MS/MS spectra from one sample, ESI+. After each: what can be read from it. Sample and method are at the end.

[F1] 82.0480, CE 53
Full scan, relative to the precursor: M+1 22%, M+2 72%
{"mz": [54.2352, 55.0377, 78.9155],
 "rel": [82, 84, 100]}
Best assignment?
Ion formula C4H5N2+; adduct and structure open. What was isolated is the M+1 isotope of that ion. Retention time: 18.5 min.

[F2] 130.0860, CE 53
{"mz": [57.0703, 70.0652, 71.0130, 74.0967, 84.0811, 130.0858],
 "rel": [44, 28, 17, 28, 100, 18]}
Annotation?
Likely formula C6H11NO2 ([M+H]+, ion C6H12NO2+). The spectrum may be mixed. Retention time: 18.5 min.
Ranked candidates for C6H11NO2 [M+H]+: Pipecolic acid, O=C(O)C1CCCCN1, p=0.34; something else, p=0.66
Peak assignments: 57.0703 C4H9+ loss of C2H3NO2; 70.0652 C4H8N+ loss of C2H4O2; 71.0130 C3H3O2+ loss of C3H9N; 74.0967 C4H12N+ loss of C2O2; 84.0811 C5H10N+ loss of CH2O2; 130.0858 C6H12NO2+ precursor

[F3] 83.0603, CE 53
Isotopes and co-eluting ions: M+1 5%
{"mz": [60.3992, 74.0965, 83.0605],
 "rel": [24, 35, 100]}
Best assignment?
Ion formula C4H7N2+; adduct and structure open. This scan alone may not settle the call. Retention time: 18.5 min.

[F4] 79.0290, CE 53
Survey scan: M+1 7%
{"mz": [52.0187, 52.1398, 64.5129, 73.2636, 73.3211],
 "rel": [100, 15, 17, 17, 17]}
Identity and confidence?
Ion formula C4H3N2+; adduct and structure open. This scan alone may not settle the call. Retention time: 18.4 min.
Ranked candidates for C4H2N2 [M+H]+: fumaronitrile, N#CC=CC#N, p=0.30; something else, p=0.70
Peak assignments: 52.0187 C3H2N+ loss of HCN

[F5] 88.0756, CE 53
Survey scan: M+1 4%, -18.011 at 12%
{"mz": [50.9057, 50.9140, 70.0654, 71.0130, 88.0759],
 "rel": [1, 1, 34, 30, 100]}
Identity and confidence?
Likely formula C4H9NO ([M+H]+, ion C4H10NO+). Retention time: 18.5 min.
Ranked candidates for C4H9NO [M+H]+: 2-(1-Aziridinyl)ethanol, OCCN1CC1, p=0.33; 3-aminobut-3-en-2-ol, C=C(N)C(C)O, p=0.07; (1-methylaziridin-2-yl)methanol, CN1CC1CO, p=0.06; something else, p=0.54
Peak assignments: 70.0654 C4H8N+ loss of H2O; 88.0759 C4H10NO+ precursor

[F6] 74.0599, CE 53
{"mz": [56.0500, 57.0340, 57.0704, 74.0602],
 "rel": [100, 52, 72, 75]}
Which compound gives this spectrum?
[M+H]+ of C3H7NO; best candidate, uncertain: Aminoacetone, CC(=O)CN. The spectrum may be mixed. Retention time: 18.5 min.
Ranked candidates for C3H7NO [M+H]+: Aminoacetone, CC(=O)CN, p=0.50; something else, p=0.50
Peak assignments: 56.0500 C3H6N+ loss of H2O; 57.0340 C3H5O+ loss of NH3; 74.0602 C3H8NO+ precursor

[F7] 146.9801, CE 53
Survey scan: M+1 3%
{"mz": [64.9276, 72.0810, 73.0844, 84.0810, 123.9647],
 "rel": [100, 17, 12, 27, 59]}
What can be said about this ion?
Likely inorganic or metal-containing ion. This scan alone may not settle the call. Retention time: 18.4 min.

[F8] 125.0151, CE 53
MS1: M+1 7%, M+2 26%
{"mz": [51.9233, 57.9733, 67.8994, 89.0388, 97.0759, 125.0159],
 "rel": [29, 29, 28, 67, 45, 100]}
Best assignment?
Tentative composition C7H6Cl+. This scan alone may not settle the call. Retention time: 18.4 min.

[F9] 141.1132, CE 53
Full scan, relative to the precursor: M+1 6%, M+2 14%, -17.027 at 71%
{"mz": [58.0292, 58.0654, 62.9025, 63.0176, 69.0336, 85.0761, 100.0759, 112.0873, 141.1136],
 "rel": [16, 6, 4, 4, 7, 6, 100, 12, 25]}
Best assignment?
Ion formula C6H13N4+; adduct and structure open. Some main peaks are unassigned, so the spectrum may be mixed. Retention time: 18.5 min.

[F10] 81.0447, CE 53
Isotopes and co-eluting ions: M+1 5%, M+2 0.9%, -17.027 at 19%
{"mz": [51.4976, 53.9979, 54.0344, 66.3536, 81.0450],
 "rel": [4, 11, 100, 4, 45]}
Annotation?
Likely formula C4H4N2 ([M+H]+, ion C4H5N2+). Retention time: 18.5 min.
Ranked candidates for C4H4N2 [M+H]+: Pyrimidine, c1cncnc1, p=0.29; Pyridazine, c1ccnnc1, p=0.07; Pyrazine, c1cnccn1, p=0.07; something else, p=0.57
Peak assignments: 54.0344 C3H4N+ loss of HCN; 81.0450 C4H5N2+ precursor

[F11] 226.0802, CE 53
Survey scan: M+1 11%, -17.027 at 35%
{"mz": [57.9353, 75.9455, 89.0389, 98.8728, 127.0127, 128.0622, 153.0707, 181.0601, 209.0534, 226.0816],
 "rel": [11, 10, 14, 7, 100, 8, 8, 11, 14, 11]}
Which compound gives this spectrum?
Ion formula C12H15ClNO+; adduct and structure open. What was isolated is the M+2 isotope of that ion. Retention time: 18.5 min.

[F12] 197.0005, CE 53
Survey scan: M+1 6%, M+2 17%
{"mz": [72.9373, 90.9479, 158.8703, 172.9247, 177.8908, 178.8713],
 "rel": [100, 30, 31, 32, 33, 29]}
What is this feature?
Likely inorganic or metal-containing ion. Retention time: 18.4 min.

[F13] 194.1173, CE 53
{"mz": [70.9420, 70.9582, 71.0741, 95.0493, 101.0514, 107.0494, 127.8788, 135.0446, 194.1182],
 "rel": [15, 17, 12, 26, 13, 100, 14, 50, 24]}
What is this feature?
Neutral losses: C3H9N to 135.0446. Retention time: 18.4 min.

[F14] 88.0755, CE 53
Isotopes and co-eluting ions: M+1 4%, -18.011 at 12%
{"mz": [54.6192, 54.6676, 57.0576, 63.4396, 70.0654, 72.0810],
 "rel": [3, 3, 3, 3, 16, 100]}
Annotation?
Likely formula C4H9NO ([M+H]+, ion C4H10NO+). Retention time: 18.5 min.

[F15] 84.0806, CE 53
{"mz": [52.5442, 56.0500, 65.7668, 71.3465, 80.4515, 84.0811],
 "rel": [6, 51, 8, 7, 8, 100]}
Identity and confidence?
Ion formula C5H10N+; adduct and structure open. This scan alone may not settle the call. The spectrum may be mixed. Retention time: 18.5 min.
Ranked candidates for C5H9N [M+H]+: Pentanenitrile, CCCCC#N, p=0.13; 2-Methylbutyronitrile, CCC(C)C#N, p=0.06; something else, p=0.81
Peak assignments: 56.0500 C3H6N+ loss of C2H4; 84.0811 C5H10N+ precursor

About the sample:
Organism: Rattus norvegicus
Mass spectrometer: Thermo Q Exactive Orbitrap
Sample: time: 3 weeks treatment; health: chronic social isolation (depression model); material: serum; treatment: vehicle (saline); group: Chronic social isolation; chromatography: HILIC; SeQuant ZIC-HILIC (150 x 2.1mm,5um)
Study: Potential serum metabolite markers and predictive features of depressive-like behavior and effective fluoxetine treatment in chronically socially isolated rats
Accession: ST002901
